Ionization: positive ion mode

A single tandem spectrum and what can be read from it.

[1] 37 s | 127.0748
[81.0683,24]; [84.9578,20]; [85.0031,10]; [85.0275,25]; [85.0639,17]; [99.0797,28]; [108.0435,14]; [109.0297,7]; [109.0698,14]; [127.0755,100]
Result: Ion formula C7H11O2+; adduct and structure open. This scan alone may not settle the call.
